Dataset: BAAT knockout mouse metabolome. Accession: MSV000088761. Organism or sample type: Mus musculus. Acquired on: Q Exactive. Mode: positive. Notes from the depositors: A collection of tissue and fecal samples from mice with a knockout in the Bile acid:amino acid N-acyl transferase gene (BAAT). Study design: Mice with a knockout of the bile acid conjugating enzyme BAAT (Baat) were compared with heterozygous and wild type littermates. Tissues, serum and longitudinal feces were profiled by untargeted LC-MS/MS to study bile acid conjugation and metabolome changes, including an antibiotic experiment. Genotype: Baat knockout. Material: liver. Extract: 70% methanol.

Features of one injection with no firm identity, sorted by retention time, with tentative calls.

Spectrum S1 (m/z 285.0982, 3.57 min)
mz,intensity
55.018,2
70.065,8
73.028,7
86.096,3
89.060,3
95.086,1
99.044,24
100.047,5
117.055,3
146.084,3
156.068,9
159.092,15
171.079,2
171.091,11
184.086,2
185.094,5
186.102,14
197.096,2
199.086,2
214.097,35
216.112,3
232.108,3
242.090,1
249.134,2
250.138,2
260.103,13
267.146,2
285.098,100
Ion formula probably C14H13N4O3+.
Ranked candidates for C14H12N4O3 [M+H]+: Cc1cc2nc3c(=O)[nH]c(=O)nc-3n(CC=O)c2cc1C 10%; not listed 90%
Peak formulas, by exact mass: 285.098: C14H13N4O3+ (precursor); 214.097: C12H12N3O+ (C2HNO2 lost); 199.086: C12H11N2O+ (C2H2N2O2 lost); 186.102: C11H12N3+ (C3HNO3 lost); 185.094: C11H11N3+•; 184.086: C11H10N3+ (C3H3NO3 lost); 171.091: C11H11N2+ (C3H2N2O3 lost); 159.092: C10H11N2+ (C4H2N2O3 lost); 156.068: C10H8N2+•; 99.044: C5H7O2+ (C9H6N4O lost); 73.028: C3H5O2+; 70.065: C4H8N+; 55.018: C3H3O+

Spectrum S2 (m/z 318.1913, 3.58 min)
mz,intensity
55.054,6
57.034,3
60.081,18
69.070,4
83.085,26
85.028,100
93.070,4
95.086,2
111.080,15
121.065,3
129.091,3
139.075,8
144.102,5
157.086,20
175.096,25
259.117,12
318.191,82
Tentatively the lipid CAR 8:1;O2 (C15H27NO6, [M+H]+).
Peak formulas, by exact mass: 318.191: C15H28NO6+ (precursor); 259.117: C12H19O6+ (C3H9N lost); 175.096: C8H15O4+ (C7H13NO2 lost); 157.086: C8H13O3+ (C7H15NO3 lost); 144.102: C7H14NO2+ (C8H14O4 lost); 139.075: C8H11O2+ (C7H17NO4 lost); 111.080: C7H11O+; 85.028: C4H5O2+; 83.085: C6H11+; 60.081: C3H10N+; 55.054: C4H7+

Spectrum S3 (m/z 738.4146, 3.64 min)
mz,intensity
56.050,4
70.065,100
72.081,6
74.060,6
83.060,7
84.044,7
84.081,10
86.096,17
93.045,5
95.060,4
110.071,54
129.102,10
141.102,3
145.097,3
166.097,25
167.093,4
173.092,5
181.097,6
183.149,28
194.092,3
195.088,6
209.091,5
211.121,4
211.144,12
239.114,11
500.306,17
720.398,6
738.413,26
Low-mass fragments fit 166.097 C8H12N3O+, 110.071 C5H8N3+, 86.096 C5H12N+, 84.081 C5H10N+, 84.044 C4H6NO+, 83.060 C4H7N2+, 74.060 C3H8NO+, 72.081 C4H10N+, 70.065 C4H8N+. Commonly read as 110.071 (histidine immonium), 86.096 (leucine or isoleucine immonium), 70.065 (proline immonium), though other structures fit. No confident formula. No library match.

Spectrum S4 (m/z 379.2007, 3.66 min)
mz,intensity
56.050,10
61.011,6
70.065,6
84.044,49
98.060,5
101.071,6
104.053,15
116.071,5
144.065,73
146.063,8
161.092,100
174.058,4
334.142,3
Low-mass fragments fit 161.092 C6H13N2O3+, 144.065 C6H10NO3+, 101.071 C4H9N2O+, 98.060 C5H8NO+, 84.044 C4H6NO+, 70.065 C4H8N+, 56.050 C3H6N+. Commonly read as 84.044 (glutamate or glutamine fragment), though other structures fit. Tentative formulas, best first: C23H27N2O3+, score 0.23. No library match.

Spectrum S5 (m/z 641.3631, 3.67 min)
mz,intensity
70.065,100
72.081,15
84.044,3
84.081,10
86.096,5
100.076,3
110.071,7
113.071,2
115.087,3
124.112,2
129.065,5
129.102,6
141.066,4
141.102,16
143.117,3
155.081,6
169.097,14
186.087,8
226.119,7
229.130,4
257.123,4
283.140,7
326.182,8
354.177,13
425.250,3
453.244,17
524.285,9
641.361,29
Low-mass fragments fit 169.097 C8H13N2O2+, 141.102 C7H13N2O+, 129.065 C5H9N2O2+, 110.071 C5H8N3+, 86.096 C5H12N+, 84.081 C5H10N+, 72.081 C4H10N+, 70.065 C4H8N+. Commonly read as 70.065 (proline immonium), though other structures fit. No confident formula. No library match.

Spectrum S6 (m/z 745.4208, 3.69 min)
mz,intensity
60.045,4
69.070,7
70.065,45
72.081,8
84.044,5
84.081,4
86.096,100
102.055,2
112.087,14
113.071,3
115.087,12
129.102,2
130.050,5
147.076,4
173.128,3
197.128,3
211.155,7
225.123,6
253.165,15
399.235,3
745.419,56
Ion formula probably C31H57N10O11+.
Peak formulas, by exact mass: 745.419: C31H57N10O11+ (precursor); 225.123: C11H17N2O3+; 211.155: C10H19N4O+; 147.076: C5H11N2O3+; 130.050: C5H8NO3+; 115.087: C5H11N2O+; 112.087: C5H10N3+; 86.096: C5H12N+; 84.044: C4H6NO+; 72.081: C4H10N+; 70.065: C4H8N+; 69.070: C5H9+

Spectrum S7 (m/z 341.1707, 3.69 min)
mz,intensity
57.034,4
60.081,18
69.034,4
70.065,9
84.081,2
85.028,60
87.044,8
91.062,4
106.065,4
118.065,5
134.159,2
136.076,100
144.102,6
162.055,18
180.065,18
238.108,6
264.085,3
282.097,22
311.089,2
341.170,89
Ion formula probably C16H25N2O6+.
Peak formulas, by exact mass: 341.170: C16H25N2O6+ (precursor); 282.097: C13H16NO6+ (C3H9N lost); 238.108: C12H16NO4+ (C4H9NO2 lost); 180.065: C9H10NO3+ (C7H15NO3 lost); 162.055: C9H8NO2+ (C7H17NO4 lost); 144.102: C7H14NO2+ (C9H11NO4 lost); 118.065: C8H8N+; 87.044: C4H7O2+; 85.028: C4H5O2+; 70.065: C4H8N+; 60.081: C3H10N+

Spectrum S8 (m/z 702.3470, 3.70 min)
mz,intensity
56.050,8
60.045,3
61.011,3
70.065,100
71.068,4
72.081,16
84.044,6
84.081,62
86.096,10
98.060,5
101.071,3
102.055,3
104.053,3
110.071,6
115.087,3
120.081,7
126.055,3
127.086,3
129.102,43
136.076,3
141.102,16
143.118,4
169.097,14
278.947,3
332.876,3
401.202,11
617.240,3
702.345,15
Ion C30H52N7O10S+, likely [M+H]+ of C30H51N7O10S; structure open.
Peak formulas, by exact mass: 702.345: C30H52N7O10S+ (precursor); 169.097: C8H13N2O2+; 143.118: C7H15N2O+; 141.102: C7H13N2O+; 110.071: C5H8N3+; 98.060: C5H8NO+; 86.096: C5H12N+; 84.081: C5H10N+; 84.044: C4H6NO+; 72.081: C4H10N+; 70.065: C4H8N+; 56.050: C3H6N+

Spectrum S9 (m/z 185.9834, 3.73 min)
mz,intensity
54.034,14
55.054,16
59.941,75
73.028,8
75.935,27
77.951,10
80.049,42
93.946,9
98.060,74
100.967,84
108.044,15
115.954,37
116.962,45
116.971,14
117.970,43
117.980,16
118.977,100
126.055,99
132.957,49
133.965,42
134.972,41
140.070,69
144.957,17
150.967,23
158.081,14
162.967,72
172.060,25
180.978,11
Reads as inorganic or metal-containing ion.

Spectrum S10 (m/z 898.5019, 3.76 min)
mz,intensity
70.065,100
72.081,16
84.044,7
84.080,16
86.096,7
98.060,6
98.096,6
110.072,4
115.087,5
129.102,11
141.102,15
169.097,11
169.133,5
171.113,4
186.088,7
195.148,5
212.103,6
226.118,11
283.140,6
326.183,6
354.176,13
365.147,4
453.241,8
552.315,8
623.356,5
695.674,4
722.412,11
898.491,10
Low-mass fragments fit 169.097 C8H13N2O2+, 141.102 C7H13N2O+, 115.087 C5H11N2O+, 98.096 C6H12N+, 98.060 C5H8NO+, 86.096 C5H12N+, 84.080 C5H10N+, 84.044 C4H6NO+, 72.081 C4H10N+, 70.065 C4H8N+. Commonly read as 84.080 (lysine or pipecolate immonium), 70.065 (proline immonium), though other structures fit. No confident formula. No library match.

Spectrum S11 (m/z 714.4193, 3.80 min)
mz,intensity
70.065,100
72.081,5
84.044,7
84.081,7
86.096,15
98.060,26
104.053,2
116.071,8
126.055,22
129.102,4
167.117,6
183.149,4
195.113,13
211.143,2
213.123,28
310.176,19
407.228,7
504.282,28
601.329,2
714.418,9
Low-mass fragments fit 126.055 C6H8NO2+, 116.071 C5H10NO2+, 98.060 C5H8NO+, 86.096 C5H12N+, 84.081 C5H10N+, 84.044 C4H6NO+, 70.065 C4H8N+. Commonly read as 86.096 (leucine or isoleucine immonium), 70.065 (proline immonium), though other structures fit. No confident formula. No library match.

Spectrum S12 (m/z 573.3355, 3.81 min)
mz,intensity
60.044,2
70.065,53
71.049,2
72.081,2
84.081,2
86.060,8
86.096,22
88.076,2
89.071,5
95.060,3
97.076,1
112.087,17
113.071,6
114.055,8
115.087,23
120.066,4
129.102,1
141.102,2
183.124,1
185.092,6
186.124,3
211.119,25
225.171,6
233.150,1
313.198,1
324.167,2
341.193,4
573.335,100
Low-mass fragments fit 115.087 C5H11N2O+, 114.055 C5H8NO2+, 113.071 C5H9N2O+, 112.087 C5H10N3+, 95.060 C5H7N2+, 89.071 C3H9N2O+, 86.096 C5H12N+, 86.060 C4H8NO+, 70.065 C4H8N+. Commonly read as 86.096 (leucine or isoleucine immonium), 70.065 (proline immonium), though other structures fit. No confident formula. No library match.

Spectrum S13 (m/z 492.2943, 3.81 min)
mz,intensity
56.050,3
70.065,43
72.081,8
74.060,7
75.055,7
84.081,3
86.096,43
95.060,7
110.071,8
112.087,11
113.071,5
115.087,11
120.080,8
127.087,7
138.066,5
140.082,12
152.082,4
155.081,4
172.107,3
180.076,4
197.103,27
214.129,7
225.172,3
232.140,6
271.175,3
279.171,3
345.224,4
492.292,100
Ion C23H38N7O5+, likely [M+H]+ of C23H37N7O5; structure open. Likely class: Polypeptides.
Peak formulas, by exact mass: 492.292: C23H38N7O5+ (precursor); 345.224: C14H29N6O4+ (C9H9NO lost); 279.171: C15H23N2O3+; 232.140: C8H18N5O3+; 214.129: C8H16N5O2+; 197.103: C8H13N4O2+; 180.076: C8H10N3O2+; 172.107: C7H14N3O2+; 155.081: C7H11N2O2+; 152.082: C7H10N3O+; 140.082: C6H10N3O+; 138.066: C6H8N3O+; 127.087: C6H11N2O+; 115.087: C5H11N2O+; 113.071: C5H9N2O+; 112.087: C5H10N3+; 110.071: C5H8N3+; 95.060: C5H7N2+; 86.096: C5H12N+; 84.081: C5H10N+; 75.055: C2H7N2O+; 74.060: C3H8NO+; 72.081: C4H10N+; 70.065: C4H8N+; 56.050: C3H6N+

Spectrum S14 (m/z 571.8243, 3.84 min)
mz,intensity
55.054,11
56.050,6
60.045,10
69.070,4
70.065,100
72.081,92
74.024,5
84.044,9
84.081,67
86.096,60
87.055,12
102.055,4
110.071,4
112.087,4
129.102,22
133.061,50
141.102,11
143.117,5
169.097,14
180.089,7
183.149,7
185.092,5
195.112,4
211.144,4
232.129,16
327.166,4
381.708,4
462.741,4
Low-mass fragments fit 169.097 C8H13N2O2+, 141.102 C7H13N2O+, 87.055 C3H7N2O+, 86.096 C5H12N+, 84.081 C5H10N+, 84.044 C4H6NO+, 74.024 C2H4NO2+, 72.081 C4H10N+, 70.065 C4H8N+, 60.045 C2H6NO+, 56.050 C3H6N+, 55.054 C4H7+. Commonly read as 86.096 (leucine or isoleucine immonium), 84.081 (lysine or pipecolate immonium), 70.065 (proline immonium), though other structures fit. No confident formula. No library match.

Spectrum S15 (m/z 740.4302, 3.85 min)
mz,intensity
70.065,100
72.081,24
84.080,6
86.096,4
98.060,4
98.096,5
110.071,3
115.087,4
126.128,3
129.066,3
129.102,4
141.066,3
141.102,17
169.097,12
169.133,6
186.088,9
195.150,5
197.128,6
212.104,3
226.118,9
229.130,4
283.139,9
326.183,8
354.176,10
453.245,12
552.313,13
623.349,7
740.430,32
Low-mass fragments fit 169.097 C8H13N2O2+, 141.102 C7H13N2O+, 84.080 C5H10N+, 72.081 C4H10N+, 70.065 C4H8N+. Commonly read as 70.065 (proline immonium), though other structures fit. No confident formula. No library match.

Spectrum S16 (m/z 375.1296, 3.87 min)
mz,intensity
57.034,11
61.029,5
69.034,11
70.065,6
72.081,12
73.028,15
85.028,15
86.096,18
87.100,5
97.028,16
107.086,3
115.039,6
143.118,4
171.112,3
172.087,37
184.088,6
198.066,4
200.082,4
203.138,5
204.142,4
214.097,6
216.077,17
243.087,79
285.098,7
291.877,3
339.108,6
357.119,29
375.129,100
Ion C17H19N4O6+, likely [M+H]+ of C17H18N4O6; structure open. Likely class: Pteridines and derivatives.
Ranked candidates for C17H18N4O6 [M+H]+: Vitamin B2 aldehyde, Cc1cc2nc3c(=O)[nH]c(=O)nc-3n(CC(O)C(O)C(O)C=O)c2cc1C 30%; Cc1cc2nc3c(=O)[nH]c(=O)nc-3n(CC3OC(O)C(O)C3O)c2cc1C 8%; not listed 62%
Peak formulas, by exact mass: 375.129: C17H19N4O6+ (precursor); 357.119: C17H17N4O5+ (H2O lost); 339.108: C17H15N4O4+ (2 H2O lost); 285.098: C14H13N4O3+ (C3H6O3 lost); 243.087: C12H11N4O2+ (C5H8O4 lost); 216.077: C11H10N3O2+ (C6H9NO4 lost); 214.097: C12H12N3O+ (C5H7NO5 lost); 200.082: C11H10N3O+ (C6H9NO5 lost); 198.066: C11H8N3O+ (C6H11NO5 lost); 184.088: C11H10N3+ (C6H9NO6 lost); 172.087: C10H10N3+; 115.039: C5H7O3+; 97.028: C5H5O2+; 86.096: C5H12N+; 85.028: C4H5O2+; 73.028: C3H5O2+; 72.081: C4H10N+; 70.065: C4H8N+; 69.034: C4H5O+; 61.029: C2H5O2+; 57.034: C3H5O+

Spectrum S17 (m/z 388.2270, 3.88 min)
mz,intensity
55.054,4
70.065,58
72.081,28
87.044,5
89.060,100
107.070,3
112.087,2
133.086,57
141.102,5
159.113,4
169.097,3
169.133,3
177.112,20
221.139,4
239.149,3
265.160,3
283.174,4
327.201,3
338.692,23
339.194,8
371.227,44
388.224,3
Low-mass fragments fit 133.086 C6H13O3+, 89.060 C4H9O2+, 72.081 C4H10N+, 70.065 C4H8N+. Commonly read as 133.086 (polyethylene glycol unit), 89.060 (polyethylene glycol unit), 70.065 (proline immonium), though other structures fit. No confident formula. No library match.

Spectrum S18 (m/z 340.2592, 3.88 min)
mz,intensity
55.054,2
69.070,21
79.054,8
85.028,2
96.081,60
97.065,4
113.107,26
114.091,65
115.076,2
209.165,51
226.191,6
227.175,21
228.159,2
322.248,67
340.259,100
Likely O=C1CCCCCNC(=O)CCCCCNC(=O)CCCCCN1 (C18H33N3O3, [M+H]+). Likely class: Lactams.
Ranked candidates for C18H33N3O3 [M+H]+: O=C1CCCCCNC(=O)CCCCCNC(=O)CCCCCN1 75%; not listed 25%
Peak formulas, by exact mass: 340.259: C18H34N3O3+ (precursor); 322.248: C18H32N3O2+ (H2O lost); 227.175: C12H23N2O2+ (C6H11NO lost); 226.191: C12H24N3O+ (C6H10O2 lost); 209.165: C12H21N2O+ (C6H13NO2 lost); 114.091: C6H12NO+; 113.107: C6H13N2+; 97.065: C6H9O+; 96.081: C6H10N+; 79.054: C6H7+; 69.070: C5H9+

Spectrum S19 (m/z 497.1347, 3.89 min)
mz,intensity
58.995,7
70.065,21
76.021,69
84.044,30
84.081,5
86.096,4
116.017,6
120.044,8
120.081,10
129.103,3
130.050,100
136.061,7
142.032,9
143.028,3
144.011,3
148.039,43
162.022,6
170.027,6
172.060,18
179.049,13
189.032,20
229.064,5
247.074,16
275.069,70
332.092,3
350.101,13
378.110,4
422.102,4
Ion C20H25N4O9S+, likely [M+H]+ of C20H24N4O9S; structure open. Likely class: Carboxylic acids and derivatives.
Peak formulas, by exact mass: 422.102: C18H20N3O7S+ (C2H5NO2 lost); 350.101: C12H20N3O7S+ (C8H5NO2 lost); 172.060: C7H10NO4+; 170.027: C7H8NO2S+; 162.022: C5H8NO3S+; 148.039: C8H6NO2+; 142.032: C6H8NOS+; 130.050: C5H8NO3+; 120.044: C7H6NO+; 116.017: C4H6NOS+; 86.096: C5H12N+; 84.081: C5H10N+; 84.044: C4H6NO+; 76.021: C2H6NS+; 70.065: C4H8N+; 58.995: C2H3S+
